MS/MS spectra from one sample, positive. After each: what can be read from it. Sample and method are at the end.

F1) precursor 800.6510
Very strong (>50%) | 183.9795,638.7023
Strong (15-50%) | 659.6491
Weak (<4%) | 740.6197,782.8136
Tentative composition C46H91NO7P+. Elutes at 3784 s.

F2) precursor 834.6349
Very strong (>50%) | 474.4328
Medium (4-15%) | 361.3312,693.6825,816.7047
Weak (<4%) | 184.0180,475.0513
Ion formula C49H89NO7P+; adduct and structure open. Likely class: Glycerophospholipids. A better scan would help confirm this. (p = 0.91). Elutes at 3790 s.

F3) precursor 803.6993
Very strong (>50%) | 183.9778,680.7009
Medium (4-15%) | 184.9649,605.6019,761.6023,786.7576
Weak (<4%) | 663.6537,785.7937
Ion formula C46H96N2O6P+; adduct and structure open. A better scan would help confirm this. Elutes at 3791 s.

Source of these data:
Organism or sample type: Homo sapiens
MS platform: LTQ Orbitrap Velos
Preparation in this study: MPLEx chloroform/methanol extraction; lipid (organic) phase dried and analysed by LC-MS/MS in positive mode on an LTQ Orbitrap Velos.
Sample metadata: time: 12 hours; material: Calu-3 2B4 cells; method: lipidomics, positive mode; treatment: MERS-CoV delta4b mutant infection
Project: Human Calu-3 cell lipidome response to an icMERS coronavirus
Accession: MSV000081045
